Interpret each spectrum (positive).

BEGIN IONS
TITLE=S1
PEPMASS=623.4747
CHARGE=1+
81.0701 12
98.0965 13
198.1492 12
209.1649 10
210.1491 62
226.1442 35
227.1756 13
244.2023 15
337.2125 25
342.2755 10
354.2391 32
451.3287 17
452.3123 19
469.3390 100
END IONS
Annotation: By mass alone: 98.0965 C6H12N+, 81.0701 C6H9+. Formula candidates: C34H63N4O6+ (100% of fragment height). Eluted at 531 s.

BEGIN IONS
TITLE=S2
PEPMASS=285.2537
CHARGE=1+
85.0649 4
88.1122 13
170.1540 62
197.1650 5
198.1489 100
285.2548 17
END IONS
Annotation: Tentatively N,N'-dipentylhexanediamide, CCCCCNC(=O)CCCCC(=O)NCCCCC (C16H32N2O2, [M+H]+). Class: Fatty Acyls. Eluted at 494 s.
Chance of each structure for C16H32N2O2 [M+H]+: N,N'-dipentylhexanediamide, CCCCCNC(=O)CCCCC(=O)NCCCCC, p=59% | N,N'-bis(3-methylbutyl)hexanediamide, CC(C)CCNC(=O)CCCCC(=O)NCCC(C)C, p=6% | none of these, p=35%
Assigned peaks: 88.1122 C5H14N+ | 170.1540 C10H20NO+ | 197.1650 C11H21N2O+ (C5H12O lost) | 198.1489 C11H20NO2+ (C5H13N lost) | 285.2548 precursor

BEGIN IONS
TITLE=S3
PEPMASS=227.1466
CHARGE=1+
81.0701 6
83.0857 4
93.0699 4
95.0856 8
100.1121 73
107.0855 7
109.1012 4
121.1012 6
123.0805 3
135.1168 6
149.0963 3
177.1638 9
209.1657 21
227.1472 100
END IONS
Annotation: The ion is C13H23OS+. This scan alone may not settle the call. Eluted at 505 s.

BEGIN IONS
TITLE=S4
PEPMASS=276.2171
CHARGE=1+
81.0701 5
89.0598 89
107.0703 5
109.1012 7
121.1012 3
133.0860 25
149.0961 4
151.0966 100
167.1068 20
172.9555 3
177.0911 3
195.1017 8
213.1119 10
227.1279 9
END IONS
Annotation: Best ion formula, uncertain: C14H30NO4+. Eluted at 499 s.
Chance of each structure for C14H26O4 [M+NH4]+: 2-[2-(2-octa-2,7-dienoxyethoxy)ethoxy]ethanol, C=CCCCC=CCOCCOCCOCCO, p=17% | none of these, p=83%
Assigned peaks: 81.0701 C6H9+ | 107.0703 C4H11O3+ | 109.1012 C8H13+ | 151.0966 C6H15O4+

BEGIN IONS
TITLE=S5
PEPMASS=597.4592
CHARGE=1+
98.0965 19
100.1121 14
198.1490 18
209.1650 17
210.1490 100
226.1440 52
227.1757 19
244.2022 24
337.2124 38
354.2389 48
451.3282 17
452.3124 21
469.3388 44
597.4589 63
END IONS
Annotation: Likely formula C32H60N4O6 ([M+H]+, ion C32H61N4O6+). Eluted at 526 s.
Assigned peaks: 98.0965 C6H12N+ | 100.1121 C6H14N+ | 198.1490 C11H20NO2+ | 209.1650 C12H21N2O+ | 210.1490 C12H20NO2+ | 226.1440 C12H20NO3+ | 227.1757 C12H23N2O2+ | 244.2022 C12H26N3O2+ | 337.2124 C18H29N2O4+ | 354.2389 C18H32N3O4+ | 451.3282 C24H43N4O4+ | 452.3124 C24H42N3O5+ | 469.3388 C24H45N4O5+ | 597.4589 precursor

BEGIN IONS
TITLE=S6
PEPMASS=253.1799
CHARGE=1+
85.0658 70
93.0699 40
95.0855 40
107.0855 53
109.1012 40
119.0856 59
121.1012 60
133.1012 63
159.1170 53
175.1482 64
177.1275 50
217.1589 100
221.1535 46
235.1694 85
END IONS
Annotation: Likely formula C15H24O3 ([M+H]+, ion C15H25O3+). Eluted at 536 s.
Assigned peaks: 93.0699 C7H9+ | 95.0855 C7H11+ | 107.0855 C8H11+ | 109.1012 C8H13+ | 119.0856 C9H11+ | 121.1012 C9H13+ | 133.1012 C10H13+ | 159.1170 C12H15+ (C3H10O3 lost) | 175.1482 C13H19+ (C2H6O3 lost) | 177.1275 C12H17O+ (C3H8O2 lost) | 217.1589 C15H21O+ (2 H2O lost) | 221.1535 C14H21O2+ (CH4O lost) | 235.1694 C15H23O2+ (H2O lost)

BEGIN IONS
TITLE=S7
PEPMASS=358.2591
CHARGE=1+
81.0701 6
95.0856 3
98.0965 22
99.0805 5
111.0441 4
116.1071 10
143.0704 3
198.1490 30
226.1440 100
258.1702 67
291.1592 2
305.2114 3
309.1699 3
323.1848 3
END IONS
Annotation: Best ion formula, uncertain: C19H36NO5+. Eluted at 510 s.
Assigned peaks: 81.0701 C6H9+ | 98.0965 C6H12N+ | 99.0805 C6H11O+ | 111.0441 C6H7O2+ | 116.1071 C6H14NO+ | 198.1490 C11H20NO2+ | 226.1440 C12H20NO3+ | 258.1702 C13H24NO4+

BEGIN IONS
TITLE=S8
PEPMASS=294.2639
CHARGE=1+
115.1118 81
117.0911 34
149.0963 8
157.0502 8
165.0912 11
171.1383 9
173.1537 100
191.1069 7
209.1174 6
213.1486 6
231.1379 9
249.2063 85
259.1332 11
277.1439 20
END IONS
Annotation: Likely formula C15H32O4 ([M+NH4]+, ion C15H36NO4+). Eluted at 494 s.
Chance of each structure for C15H32O4 [M+NH4]+: 1-[2-[2-(2-ethoxypropoxy)propoxy]propoxy]butane, CCCCOCC(C)OCC(C)OCC(C)OCC, p=11% | none of these, p=89%
Assigned peaks: 115.1118 C7H15O+ | 117.0911 C6H13O2+ | 249.2063 C13H29O4+ (C2H7N lost)

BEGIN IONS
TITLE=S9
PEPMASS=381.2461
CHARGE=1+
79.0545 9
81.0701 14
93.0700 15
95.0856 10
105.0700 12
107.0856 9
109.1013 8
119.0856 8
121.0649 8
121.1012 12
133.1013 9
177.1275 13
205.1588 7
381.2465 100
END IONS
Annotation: Formula candidates: C22H37O3S+ (100% of fragment height). Assuming C22H37O3S+: fragment formulas: 205.1588 C14H21O+, 177.1275 C12H17O+, 133.1013 C10H13+, 121.1012 C9H13+, 121.0649 C8H9O+, 119.0856 C9H11+, 109.1013 C8H13+, 107.0856 C8H11+, 105.0700 C8H9+, 95.0856 C7H11+, 93.0700 C7H9+, 81.0701 C6H9+, 79.0545 C6H7+. Eluted at 498 s.

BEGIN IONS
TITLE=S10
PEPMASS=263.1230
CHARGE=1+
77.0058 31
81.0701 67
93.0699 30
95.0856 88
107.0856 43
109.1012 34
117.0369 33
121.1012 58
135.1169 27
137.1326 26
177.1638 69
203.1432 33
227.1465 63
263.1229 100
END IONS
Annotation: Best ion formula, uncertain: C13H24ClOS+. Eluted at 533 s.
Assigned peaks: 77.0058 C2H5OS+ | 81.0701 C6H9+ | 93.0699 C7H9+ | 95.0856 C7H11+ | 107.0856 C8H11+ | 109.1012 C8H13+ | 117.0369 C5H9OS+ | 121.1012 C9H13+ | 135.1169 C10H15+ | 137.1326 C10H17+ | 177.1638 C13H21+ (H3ClOS lost) | 227.1465 C13H23OS+ (HCl lost) | 263.1229 precursor

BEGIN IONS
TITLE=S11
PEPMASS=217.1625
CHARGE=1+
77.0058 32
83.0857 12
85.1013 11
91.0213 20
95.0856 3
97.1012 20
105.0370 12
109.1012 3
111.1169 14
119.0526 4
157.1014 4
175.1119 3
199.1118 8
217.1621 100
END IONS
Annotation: Likely formula C12H24OS ([M+H]+, ion C12H25OS+). This scan alone may not settle the call. Eluted at 534 s.
Assigned peaks: 77.0058 C2H5OS+ | 83.0857 C6H11+ | 85.1013 C6H13+ | 91.0213 C3H7OS+ | 95.0856 C7H11+ | 97.1012 C7H13+ | 105.0370 C4H9OS+ | 109.1012 C8H13+ | 111.1169 C8H15+ | 119.0526 C5H11OS+ (C7H14 lost) | 217.1621 precursor

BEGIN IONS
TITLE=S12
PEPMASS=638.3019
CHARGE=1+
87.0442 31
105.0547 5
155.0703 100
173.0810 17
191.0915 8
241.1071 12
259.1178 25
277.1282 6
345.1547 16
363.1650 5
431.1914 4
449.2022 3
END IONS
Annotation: Likely CC(O)CC(=O)OC(C)CC(=O)OC(C)CC(=O)OC(C)CC(=O)OC(C)CC(=O)OC(C)CC(=O)OC(C)CC(=O)O (C28H44O15, [M+NH4]+). Class: Carboxylic acids and derivatives. Eluted at 534 s.
Chance of each structure for C28H44O15 [M+NH4]+: CC(O)CC(=O)OC(C)CC(=O)OC(C)CC(=O)OC(C)CC(=O)OC(C)CC(=O)OC(C)CC(=O)OC(C)CC(=O)O, p=75% | none of these, p=25%
Assigned peaks: 87.0442 C4H7O2+ | 105.0547 C4H9O3+ | 155.0703 C8H11O3+ | 173.0810 C8H13O4+ | 191.0915 C8H15O5+ | 241.1071 C12H17O5+ | 259.1178 C12H19O6+ | 277.1282 C12H21O7+ | 345.1547 C16H25O8+ | 363.1650 C16H27O9+ | 431.1914 C20H31O10+

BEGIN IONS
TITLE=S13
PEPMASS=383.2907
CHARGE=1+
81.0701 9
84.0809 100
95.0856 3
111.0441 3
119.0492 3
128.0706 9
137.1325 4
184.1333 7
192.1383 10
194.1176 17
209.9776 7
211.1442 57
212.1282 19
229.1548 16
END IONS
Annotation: Best ion formula, uncertain: C21H39N2O4+. Eluted at 514 s.
Assigned peaks: 81.0701 C6H9+ | 84.0809 C5H10N+ | 128.0706 C6H10NO2+ | 184.1333 C10H18NO2+ | 192.1383 C12H18NO+ | 194.1176 C11H16NO2+ | 211.1442 C11H19N2O2+ | 212.1282 C11H18NO3+ | 229.1548 C11H21N2O3+

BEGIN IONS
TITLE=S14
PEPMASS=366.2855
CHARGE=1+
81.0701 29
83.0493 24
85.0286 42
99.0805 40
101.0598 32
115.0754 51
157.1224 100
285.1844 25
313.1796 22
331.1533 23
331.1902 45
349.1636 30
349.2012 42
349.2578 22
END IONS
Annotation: By mass alone: 157.1224 C9H17O2+, 115.0754 C6H11O2+, 101.0598 C5H9O2+, 99.0805 C6H11O+, 85.0286 C4H5O2+, 83.0493 C5H7O+, 81.0701 C6H9+. Eluted at 515 s.

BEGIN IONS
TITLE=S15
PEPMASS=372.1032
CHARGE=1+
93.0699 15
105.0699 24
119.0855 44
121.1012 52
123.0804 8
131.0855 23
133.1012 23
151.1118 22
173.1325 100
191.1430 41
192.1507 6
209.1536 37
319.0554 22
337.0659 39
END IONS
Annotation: Precursor loses H2O + NH3 to 337.0659. By mass alone: 151.1118 C10H15O+, 133.1012 C10H13+, 131.0855 C10H11+, 123.0804 C8H11O+, 121.1012 C9H13+, 119.0855 C9H11+, 105.0699 C8H9+, 93.0699 C7H9+. Formula candidates: C17H23ClNO4S+ (100% of fragment height). Eluted at 535 s.

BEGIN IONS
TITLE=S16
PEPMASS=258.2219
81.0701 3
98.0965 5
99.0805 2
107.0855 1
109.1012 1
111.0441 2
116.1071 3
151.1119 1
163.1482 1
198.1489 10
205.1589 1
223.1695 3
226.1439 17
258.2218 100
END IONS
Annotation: By mass alone: 163.1482 C12H19+, 109.1012 C8H13+, 107.0855 C8H11+, 98.0965 C6H12N+, 81.0701 C6H9+. Eluted at 510 s.

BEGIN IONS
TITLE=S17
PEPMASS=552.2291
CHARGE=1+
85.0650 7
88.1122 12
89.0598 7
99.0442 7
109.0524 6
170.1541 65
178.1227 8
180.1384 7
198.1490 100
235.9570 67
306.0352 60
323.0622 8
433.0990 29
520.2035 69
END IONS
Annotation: Precursor loses CH4O to 520.2035. By mass alone: 170.1541 C10H20NO+, 99.0442 C5H7O2+, 89.0598 C4H9O2+, 88.1122 C5H14N+, 85.0650 C5H9O+. Formula candidates: C20H40N3NaO11P+ (93% of fragment height). Eluted at 505 s.

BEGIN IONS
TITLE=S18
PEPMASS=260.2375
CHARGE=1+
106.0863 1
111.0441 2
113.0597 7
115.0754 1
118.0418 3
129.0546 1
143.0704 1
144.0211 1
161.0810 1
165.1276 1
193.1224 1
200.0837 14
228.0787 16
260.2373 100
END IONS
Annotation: Best ion formula, uncertain: C18H30N+. This ion alone may not settle the call. Eluted at 509 s.

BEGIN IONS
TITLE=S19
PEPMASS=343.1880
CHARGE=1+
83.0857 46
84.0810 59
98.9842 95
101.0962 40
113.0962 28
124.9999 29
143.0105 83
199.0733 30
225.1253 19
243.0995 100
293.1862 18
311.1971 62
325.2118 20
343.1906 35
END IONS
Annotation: By mass alone: 113.0962 C7H13O+, 101.0962 C6H13O+, 84.0810 C5H10N+, 83.0857 C6H11+. Possible markers: 84.0810 (lysine or pipecolate immonium). Eluted at 500 s.

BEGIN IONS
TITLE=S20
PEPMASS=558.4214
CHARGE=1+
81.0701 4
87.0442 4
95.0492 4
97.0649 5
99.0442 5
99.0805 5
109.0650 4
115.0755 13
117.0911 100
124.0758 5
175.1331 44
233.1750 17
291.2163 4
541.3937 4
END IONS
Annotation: Tentatively PPG (9), CC(O)COC(C)COC(C)COC(C)COC(C)COC(C)COC(C)COC(C)COC(C)CO (C27H56O10, [M+NH4]+). Class: Organooxygen compounds. Eluted at 516 s.
Chance of each structure for C27H56O10 [M+NH4]+: PPG (9), CC(O)COC(C)COC(C)COC(C)COC(C)COC(C)COC(C)COC(C)COC(C)CO, p=64% | none of these, p=36%
Assigned peaks: 81.0701 C6H9+ | 87.0442 C4H7O2+ | 95.0492 C6H7O+ | 97.0649 C6H9O+ | 99.0442 C5H7O2+ | 99.0805 C6H11O+ | 115.0755 C6H11O2+ | 117.0911 C6H13O2+ | 175.1331 C9H19O3+ | 233.1750 C12H25O4+ | 291.2163 C15H31O5+ | 541.3937 C27H57O10+ (NH3 lost)

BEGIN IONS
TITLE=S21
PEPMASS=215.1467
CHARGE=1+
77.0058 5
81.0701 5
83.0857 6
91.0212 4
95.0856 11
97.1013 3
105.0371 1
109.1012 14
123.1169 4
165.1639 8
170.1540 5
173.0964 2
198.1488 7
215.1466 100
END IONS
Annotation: Likely formula C12H22OS ([M+H]+, ion C12H23OS+). Eluted at 493 s.
Assigned peaks: 77.0058 C2H5OS+ | 81.0701 C6H9+ | 83.0857 C6H11+ | 91.0212 C3H7OS+ | 95.0856 C7H11+ | 97.1013 C7H13+ | 105.0371 C4H9OS+ | 109.1012 C8H13+ | 123.1169 C9H15+ (C3H8OS lost) | 165.1639 C12H21+ (H2OS lost) | 215.1466 precursor

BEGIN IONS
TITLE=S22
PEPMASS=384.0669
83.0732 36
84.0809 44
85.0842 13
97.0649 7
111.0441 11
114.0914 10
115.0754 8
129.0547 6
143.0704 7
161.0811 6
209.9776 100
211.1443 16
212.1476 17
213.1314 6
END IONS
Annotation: Formula candidates: C10H20NNaO11P+ (70% of fragment height); C17H19ClNO5S+ (73% of fragment height). Top candidate: [M+Na]+ of C10H20NO11P. Assuming C10H20NNaO11P+: fragments: 209.9776 C2H6NNaO7P+, 161.0811 C7H13O4+, 143.0704 C7H11O3+, 129.0547 C6H9O3+, 115.0754 C6H11O2+, 114.0914 C6H12NO+, 111.0441 C6H7O2+, 97.0649 C6H9O+, 84.0809 C5H10N+. Eluted at 514 s.

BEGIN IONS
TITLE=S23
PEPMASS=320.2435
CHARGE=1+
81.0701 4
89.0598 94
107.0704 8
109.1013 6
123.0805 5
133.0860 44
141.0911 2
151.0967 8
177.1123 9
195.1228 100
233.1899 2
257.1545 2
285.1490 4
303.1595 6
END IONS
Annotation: Likely formula C16H30O5 ([M+NH4]+, ion C16H34NO5+). Eluted at 507 s.
Chance of each structure for C16H30O5 [M+NH4]+: 2-[2-[2-(2-octa-2,7-dienoxyethoxy)ethoxy]ethoxy]ethanol, C=CCCCC=CCOCCOCCOCCOCCO, p=18% | OCCOCCOCCOCCOC1CCC=CCCC1 (in silico), p=4% | none of these, p=78%
Assigned peaks: 81.0701 C6H9+ | 89.0598 C4H9O2+ | 107.0704 C4H11O3+ | 109.1013 C8H13+ | 123.0805 C8H11O+ | 133.0860 C6H13O3+ | 151.0967 C6H15O4+ | 177.1123 C8H17O4+ | 195.1228 C8H19O5+

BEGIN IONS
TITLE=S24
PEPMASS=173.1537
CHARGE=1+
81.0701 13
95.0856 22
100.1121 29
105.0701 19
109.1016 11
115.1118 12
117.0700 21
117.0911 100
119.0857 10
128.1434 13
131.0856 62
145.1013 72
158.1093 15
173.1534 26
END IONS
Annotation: Likely formula C10H20O2 ([M+H]+, ion C10H21O2+). Eluted at 495 s.

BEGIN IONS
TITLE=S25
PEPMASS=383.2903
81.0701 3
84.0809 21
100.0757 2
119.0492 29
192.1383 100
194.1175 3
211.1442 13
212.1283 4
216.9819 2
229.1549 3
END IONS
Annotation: The ion is C21H39N2O4+. This scan alone may not settle the call. Eluted at 493 s.
Assigned peaks: 84.0809 C5H10N+ | 119.0492 C8H7O+ | 192.1383 C12H18NO+ | 211.1442 C11H19N2O2+

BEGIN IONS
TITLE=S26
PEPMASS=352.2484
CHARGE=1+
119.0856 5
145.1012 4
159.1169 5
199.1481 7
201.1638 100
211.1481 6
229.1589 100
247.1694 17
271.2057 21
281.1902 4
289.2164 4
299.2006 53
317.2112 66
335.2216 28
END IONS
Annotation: Likely formula C20H30O4 ([M+NH4]+, ion C20H34NO4+). Eluted at 542 s.
Assigned peaks: 119.0856 C9H11+ | 159.1169 C12H15+ | 201.1638 C15H21+ | 247.1694 C16H23O2+ | 271.2057 C19H27O+ (CH7NO3 lost) | 281.1902 C20H25O+ (H9NO3 lost) | 289.2164 C19H29O2+ (CH5NO2 lost) | 299.2006 C20H27O2+ (2 H2O + NH3 lost) | 317.2112 C20H29O3+ (H2O + NH3 lost) | 335.2216 C20H31O4+ (NH3 lost)

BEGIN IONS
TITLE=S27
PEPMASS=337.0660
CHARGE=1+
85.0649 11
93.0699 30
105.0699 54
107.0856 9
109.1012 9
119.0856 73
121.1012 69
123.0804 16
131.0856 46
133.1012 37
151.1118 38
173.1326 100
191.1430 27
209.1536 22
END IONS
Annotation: By mass alone: 133.1012 C10H13+, 131.0856 C10H11+, 123.0804 C8H11O+, 121.1012 C9H13+, 119.0856 C9H11+, 109.1012 C8H13+, 107.0856 C8H11+, 105.0699 C8H9+, 93.0699 C7H9+, 85.0649 C5H9O+. Formula candidates: C14H18BrN4O+ (90% of fragment height); C17H18ClO3S+ (90% of fragment height). Eluted at 535 s.

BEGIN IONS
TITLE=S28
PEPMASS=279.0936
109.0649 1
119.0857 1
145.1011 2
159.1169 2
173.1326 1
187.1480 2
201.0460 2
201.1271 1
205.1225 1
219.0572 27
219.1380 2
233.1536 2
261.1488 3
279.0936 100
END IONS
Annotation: The ion is C18H16OP+. Eluted at 508 s.

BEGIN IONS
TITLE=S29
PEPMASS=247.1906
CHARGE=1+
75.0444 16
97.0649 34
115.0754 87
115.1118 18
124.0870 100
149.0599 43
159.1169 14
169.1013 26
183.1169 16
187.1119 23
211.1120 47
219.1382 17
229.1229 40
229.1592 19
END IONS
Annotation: The ion is C13H27O4+. This ion alone may not settle the call. Eluted at 525 s.

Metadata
Source given for the study: environmental samples
MS platform: Q Exactive
Preparation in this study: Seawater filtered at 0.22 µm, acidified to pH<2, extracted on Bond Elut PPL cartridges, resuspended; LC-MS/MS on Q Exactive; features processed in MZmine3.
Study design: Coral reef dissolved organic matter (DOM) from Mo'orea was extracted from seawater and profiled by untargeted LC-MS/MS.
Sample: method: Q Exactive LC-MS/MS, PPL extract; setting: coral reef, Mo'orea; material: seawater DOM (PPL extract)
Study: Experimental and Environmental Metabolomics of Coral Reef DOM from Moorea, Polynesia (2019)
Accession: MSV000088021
